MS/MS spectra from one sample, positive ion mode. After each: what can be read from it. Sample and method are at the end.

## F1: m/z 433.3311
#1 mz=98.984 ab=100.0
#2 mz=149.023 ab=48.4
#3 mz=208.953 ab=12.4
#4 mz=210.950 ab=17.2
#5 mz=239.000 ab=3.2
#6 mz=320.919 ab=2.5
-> Tentative composition C27H45O4+. Much of the strong signal is not assigned to this ion. Elutes at 5318 s.

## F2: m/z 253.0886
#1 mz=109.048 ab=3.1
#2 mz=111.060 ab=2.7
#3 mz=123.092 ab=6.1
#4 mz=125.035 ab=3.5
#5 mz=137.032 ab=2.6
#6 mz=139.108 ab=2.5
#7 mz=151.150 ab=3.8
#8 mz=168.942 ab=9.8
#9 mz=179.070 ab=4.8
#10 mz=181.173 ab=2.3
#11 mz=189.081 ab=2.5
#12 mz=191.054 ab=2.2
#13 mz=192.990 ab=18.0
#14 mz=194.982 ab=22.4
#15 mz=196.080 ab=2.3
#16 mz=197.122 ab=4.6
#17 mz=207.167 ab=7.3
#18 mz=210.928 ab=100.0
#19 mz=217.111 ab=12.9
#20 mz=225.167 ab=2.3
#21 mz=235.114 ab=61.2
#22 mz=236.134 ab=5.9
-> Mass differences fit HCl to 217.111. No confident formula. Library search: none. Elutes at 5324 s.

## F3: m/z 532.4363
#1 mz=94.950 ab=4.1
#2 mz=100.112 ab=100.0 annotation=C6H14N+
#3 mz=110.061 ab=3.6
#4 mz=133.086 ab=11.5
#5 mz=137.935 ab=3.8
#6 mz=159.799 ab=3.3
#7 mz=165.091 ab=7.5 annotation=C10H13O2+
#8 mz=177.114 ab=4.3
#9 mz=181.084 ab=4.9
#10 mz=233.191 ab=7.0 annotation=C16H25O+
#11 mz=255.127 ab=4.3
#12 mz=277.217 ab=10.7 annotation=C18H29O2+
#13 mz=297.060 ab=6.3
#14 mz=359.342 ab=3.4
#15 mz=396.384 ab=4.9 annotation=C25H50NO2+
#16 mz=472.875 ab=12.7
#17 mz=490.891 ab=4.5
-> Tentative composition C33H58NO4+. This scan alone may not settle the call. Elutes at 5325 s.

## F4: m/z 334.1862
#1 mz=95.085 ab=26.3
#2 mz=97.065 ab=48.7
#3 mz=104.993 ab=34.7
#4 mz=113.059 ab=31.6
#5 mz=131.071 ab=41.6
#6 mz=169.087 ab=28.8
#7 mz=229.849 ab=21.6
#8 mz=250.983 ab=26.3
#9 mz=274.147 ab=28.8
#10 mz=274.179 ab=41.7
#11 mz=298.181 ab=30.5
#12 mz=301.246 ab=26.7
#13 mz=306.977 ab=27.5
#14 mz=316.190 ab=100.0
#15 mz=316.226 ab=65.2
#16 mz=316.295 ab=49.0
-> Tentative composition C15H28NO7+. The call may need more than this one scan. Elutes at 5333 s.

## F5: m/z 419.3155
#1 mz=95.086 ab=4.7 annotation=C7H11+
#2 mz=100.112 ab=7.0
#3 mz=109.101 ab=6.4 annotation=C8H13+
#4 mz=123.042 ab=13.5
#5 mz=123.081 ab=7.7 annotation=C8H11O+
#6 mz=123.117 ab=7.0 annotation=C9H15+
#7 mz=137.057 ab=6.8
#8 mz=149.023 ab=100.0 annotation=C8H5O3+
#9 mz=181.084 ab=4.9
#10 mz=197.079 ab=9.2
#11 mz=213.111 ab=6.6
#12 mz=220.260 ab=3.3
#13 mz=288.853 ab=4.1
#14 mz=304.926 ab=8.9
#15 mz=320.358 ab=3.5
#16 mz=331.176 ab=3.4
#17 mz=331.291 ab=3.6
#18 mz=346.018 ab=3.6
#19 mz=360.840 ab=23.5
#20 mz=361.017 ab=22.1
#21 mz=379.454 ab=3.4
#22 mz=401.310 ab=4.8
-> [M+H]+ of C26H42O4; a weak lead is Diisononyl phthalate, CC(C)CCCCCCOC(=O)c1ccccc1C(=O)OCCCCCCC(C)C or something close to it. Elutes at 5338 s.
Candidates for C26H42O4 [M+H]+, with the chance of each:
Diisononyl phthalate, CC(C)CCCCCCOC(=O)c1ccccc1C(=O)OCCCCCCC(C)C: 0.50
something else: 0.50

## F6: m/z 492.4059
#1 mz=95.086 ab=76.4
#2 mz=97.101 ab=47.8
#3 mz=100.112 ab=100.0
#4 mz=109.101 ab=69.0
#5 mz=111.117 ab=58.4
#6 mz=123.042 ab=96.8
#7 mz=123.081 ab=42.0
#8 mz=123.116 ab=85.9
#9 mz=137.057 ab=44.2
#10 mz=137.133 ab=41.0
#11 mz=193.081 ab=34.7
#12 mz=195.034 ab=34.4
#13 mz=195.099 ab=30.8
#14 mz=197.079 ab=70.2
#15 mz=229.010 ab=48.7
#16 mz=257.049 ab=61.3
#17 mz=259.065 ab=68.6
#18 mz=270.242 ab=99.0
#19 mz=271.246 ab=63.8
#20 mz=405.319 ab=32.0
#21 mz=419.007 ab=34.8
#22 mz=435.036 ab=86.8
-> Tentative composition C30H54NO4+. This scan alone may not settle the call. Elutes at 5344 s.

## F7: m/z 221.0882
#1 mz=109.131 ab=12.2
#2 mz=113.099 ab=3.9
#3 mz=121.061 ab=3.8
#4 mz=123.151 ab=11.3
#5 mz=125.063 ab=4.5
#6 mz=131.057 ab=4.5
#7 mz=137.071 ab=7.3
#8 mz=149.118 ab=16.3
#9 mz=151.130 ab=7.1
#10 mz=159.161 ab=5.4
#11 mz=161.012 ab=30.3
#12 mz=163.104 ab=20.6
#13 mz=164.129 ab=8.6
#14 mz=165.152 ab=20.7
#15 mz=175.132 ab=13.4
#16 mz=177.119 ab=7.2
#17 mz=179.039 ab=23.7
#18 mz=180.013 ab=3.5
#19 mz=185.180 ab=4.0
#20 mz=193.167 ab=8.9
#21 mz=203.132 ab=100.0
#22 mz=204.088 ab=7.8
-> Fragments with one fitting formula: 137.071 C7H9N2O+. No confident formula. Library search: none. Elutes at 5347 s.

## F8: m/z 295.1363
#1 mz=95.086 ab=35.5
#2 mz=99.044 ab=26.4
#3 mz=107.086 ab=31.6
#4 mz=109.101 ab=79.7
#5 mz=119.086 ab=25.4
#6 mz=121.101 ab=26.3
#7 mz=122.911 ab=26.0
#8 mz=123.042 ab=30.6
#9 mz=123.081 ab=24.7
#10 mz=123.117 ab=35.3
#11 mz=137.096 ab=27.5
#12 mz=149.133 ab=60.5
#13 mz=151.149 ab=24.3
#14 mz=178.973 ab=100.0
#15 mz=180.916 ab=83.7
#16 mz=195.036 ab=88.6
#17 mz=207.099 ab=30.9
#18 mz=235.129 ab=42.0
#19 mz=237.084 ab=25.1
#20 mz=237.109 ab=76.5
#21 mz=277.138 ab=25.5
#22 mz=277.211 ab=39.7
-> Fragments with one fitting formula: 151.149 C11H19+, 149.133 C11H17+, 137.096 C9H13O+, 123.117 C9H15+, 123.081 C8H11O+, 121.101 C9H13+, 119.086 C9H11+, 109.101 C8H13+, 107.086 C8H11+, 99.044 C5H7O2+, 95.086 C7H11+. No confident formula. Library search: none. Elutes at 5350 s.

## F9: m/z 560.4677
#1 mz=100.112 ab=100.0 annotation=C6H14N+
#2 mz=147.028 ab=5.1
#3 mz=156.079 ab=4.9
#4 mz=165.038 ab=4.7
#5 mz=185.828 ab=5.2
#6 mz=203.920 ab=5.0
#7 mz=256.133 ab=4.7 annotation=C16H18NO2+
#8 mz=289.855 ab=5.2
#9 mz=293.768 ab=4.5
#10 mz=479.498 ab=5.3
#11 mz=499.177 ab=5.8
#12 mz=540.210 ab=6.1
-> Tentative composition C35H62NO4+. This scan alone may not settle the call. Elutes at 5355 s.

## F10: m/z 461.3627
#1 mz=100.112 ab=5.4
#2 mz=109.039 ab=3.0
#3 mz=123.042 ab=6.1
#4 mz=127.874 ab=2.9
#5 mz=149.023 ab=100.0 annotation=C8H5O3+
#6 mz=181.083 ab=5.9
#7 mz=195.099 ab=4.6
#8 mz=227.820 ab=2.3
#9 mz=253.138 ab=3.1
#10 mz=255.120 ab=21.6
#11 mz=269.136 ab=6.6
#12 mz=329.157 ab=6.3
#13 mz=387.171 ab=7.4
#14 mz=389.253 ab=4.9
#15 mz=461.356 ab=20.9
-> Likely formula C29H48O4 ([M+H]+, ion C29H49O4+). Likely class: Benzene and substituted derivatives. This scan alone may not settle the call. Elutes at 5366 s.
Candidates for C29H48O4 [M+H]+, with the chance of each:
1-O-decyl 2-O-undecyl benzene-1,2-dicarboxylate, CCCCCCCCCCCOC(=O)c1ccccc1C(=O)OCCCCCCCCCC: 0.15
2-henicosoxycarbonylbenzoic acid, CCCCCCCCCCCCCCCCCCCCCOC(=O)c1ccccc1C(=O)O: 0.05
something else: 0.80

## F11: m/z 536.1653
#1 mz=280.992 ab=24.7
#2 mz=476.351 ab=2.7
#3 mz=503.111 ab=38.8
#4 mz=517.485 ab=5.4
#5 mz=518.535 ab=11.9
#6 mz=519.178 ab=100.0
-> Likely siloxane background ion. This scan alone may not settle the call. Elutes at 5371 s.

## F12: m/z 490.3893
#1 mz=93.871 ab=4.2
#2 mz=100.112 ab=100.0 annotation=C6H14N+
#3 mz=116.968 ab=5.1
#4 mz=123.081 ab=5.8 annotation=C8H11O+
#5 mz=173.993 ab=5.0
#6 mz=195.037 ab=5.1
#7 mz=210.002 ab=4.5
#8 mz=212.141 ab=4.4
#9 mz=313.904 ab=4.7
#10 mz=335.308 ab=4.5
#11 mz=358.161 ab=5.4
#12 mz=382.981 ab=4.5
#13 mz=463.152 ab=4.7
#14 mz=479.053 ab=4.4
-> Tentative composition C30H52NO4+. This scan alone may not settle the call. Elutes at 5376 s.

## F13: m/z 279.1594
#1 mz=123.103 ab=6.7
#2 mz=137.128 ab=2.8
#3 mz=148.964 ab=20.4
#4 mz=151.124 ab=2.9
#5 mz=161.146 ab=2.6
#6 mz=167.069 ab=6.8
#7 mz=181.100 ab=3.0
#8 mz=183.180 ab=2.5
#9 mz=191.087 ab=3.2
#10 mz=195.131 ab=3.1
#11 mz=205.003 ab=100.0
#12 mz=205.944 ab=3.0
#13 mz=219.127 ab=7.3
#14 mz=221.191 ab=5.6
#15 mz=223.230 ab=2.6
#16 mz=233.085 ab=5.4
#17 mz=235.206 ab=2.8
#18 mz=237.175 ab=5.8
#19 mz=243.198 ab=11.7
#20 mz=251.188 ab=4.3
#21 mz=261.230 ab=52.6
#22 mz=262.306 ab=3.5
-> The ion is C16H23O4+. This scan alone may not settle the call. Much of the strong signal is not assigned to this ion. Elutes at 5378 s.

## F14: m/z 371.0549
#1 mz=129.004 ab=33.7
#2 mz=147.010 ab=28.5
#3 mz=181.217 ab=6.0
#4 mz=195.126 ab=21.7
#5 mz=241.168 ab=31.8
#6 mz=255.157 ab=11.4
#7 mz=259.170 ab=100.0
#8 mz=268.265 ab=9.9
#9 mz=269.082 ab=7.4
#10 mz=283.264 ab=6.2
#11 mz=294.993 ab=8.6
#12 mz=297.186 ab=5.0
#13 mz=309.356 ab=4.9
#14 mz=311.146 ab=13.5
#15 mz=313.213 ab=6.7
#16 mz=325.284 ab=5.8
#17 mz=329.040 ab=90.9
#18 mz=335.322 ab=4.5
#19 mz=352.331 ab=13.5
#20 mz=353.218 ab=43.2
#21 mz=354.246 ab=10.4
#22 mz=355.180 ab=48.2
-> Likely metal adduct ion. This scan alone may not settle the call. Elutes at 5379 s.

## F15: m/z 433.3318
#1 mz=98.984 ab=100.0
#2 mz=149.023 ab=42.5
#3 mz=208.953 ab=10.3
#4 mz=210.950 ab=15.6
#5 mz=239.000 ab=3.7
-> Tentative composition C27H45O4+. Much of the strong signal is not assigned to this ion. Elutes at 5380 s.

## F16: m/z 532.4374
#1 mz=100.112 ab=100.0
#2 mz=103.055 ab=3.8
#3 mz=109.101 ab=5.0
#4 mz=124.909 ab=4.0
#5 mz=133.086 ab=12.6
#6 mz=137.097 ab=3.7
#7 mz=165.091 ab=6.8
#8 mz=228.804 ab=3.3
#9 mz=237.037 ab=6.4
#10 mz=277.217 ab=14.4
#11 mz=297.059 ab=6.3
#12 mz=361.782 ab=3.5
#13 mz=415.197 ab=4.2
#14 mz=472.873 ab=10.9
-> Fragments with one fitting formula: 165.091 C10H13O2+, 133.086 C6H13O3+, 100.112 C6H14N+. Candidate ion formulas, none certain: C30H62NO4S+, score 0.46; C33H58NO4+, score 0.19. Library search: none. Elutes at 5386 s.

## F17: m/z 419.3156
#1 mz=95.085 ab=3.9
#2 mz=100.112 ab=6.5
#3 mz=121.102 ab=3.9
#4 mz=123.042 ab=12.4
#5 mz=123.081 ab=6.0 annotation=C8H11O+
#6 mz=123.118 ab=5.1 annotation=C9H15+
#7 mz=125.138 ab=3.6
#8 mz=137.058 ab=9.3
#9 mz=149.023 ab=100.0 annotation=C8H5O3+
#10 mz=197.078 ab=12.7
#11 mz=211.094 ab=4.9
#12 mz=213.109 ab=3.8
#13 mz=255.121 ab=5.0
#14 mz=271.113 ab=7.8
#15 mz=304.925 ab=5.9
#16 mz=331.296 ab=11.0
#17 mz=345.138 ab=3.5
#18 mz=354.406 ab=4.0
#19 mz=359.039 ab=6.7
#20 mz=360.838 ab=23.2
#21 mz=361.018 ab=27.7
#22 mz=401.305 ab=9.5 annotation=C26H41O3+
-> [M+H]+ of C26H42O4; a weak lead is Diisononyl phthalate, CC(C)CCCCCCOC(=O)c1ccccc1C(=O)OCCCCCCC(C)C or something close to it. Elutes at 5399 s.
Candidates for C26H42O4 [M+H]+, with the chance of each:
Diisononyl phthalate, CC(C)CCCCCCOC(=O)c1ccccc1C(=O)OCCCCCCC(C)C: 0.50
something else: 0.50

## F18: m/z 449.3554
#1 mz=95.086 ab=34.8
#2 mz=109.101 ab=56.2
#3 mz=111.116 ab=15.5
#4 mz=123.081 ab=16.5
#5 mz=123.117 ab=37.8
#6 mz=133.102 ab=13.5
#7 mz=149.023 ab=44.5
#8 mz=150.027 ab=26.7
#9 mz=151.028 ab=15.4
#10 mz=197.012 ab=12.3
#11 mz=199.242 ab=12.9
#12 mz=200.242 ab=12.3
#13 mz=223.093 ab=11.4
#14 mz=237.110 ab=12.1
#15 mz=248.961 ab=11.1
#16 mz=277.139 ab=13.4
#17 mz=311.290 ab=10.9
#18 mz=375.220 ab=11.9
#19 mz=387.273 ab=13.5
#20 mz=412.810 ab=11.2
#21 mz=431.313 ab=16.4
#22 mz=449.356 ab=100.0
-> Fragments with one fitting formula: 133.102 C10H13+, 123.117 C9H15+, 123.081 C8H11O+, 109.101 C8H13+, 95.086 C7H11+. No confident formula. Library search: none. Elutes at 5400 s.

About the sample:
Organism: Mus musculus
Acquired on: LTQ Orbitrap Velos Pro
Preparation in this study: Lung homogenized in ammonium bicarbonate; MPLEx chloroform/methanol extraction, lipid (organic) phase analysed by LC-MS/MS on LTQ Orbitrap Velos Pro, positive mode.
Material: lung
Time: 4 days
Method: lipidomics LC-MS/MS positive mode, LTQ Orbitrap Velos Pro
Title: Mouse lung lipidomics response to a wild type infectious clone of H7N9 Influenza virus and mutants
MassIVE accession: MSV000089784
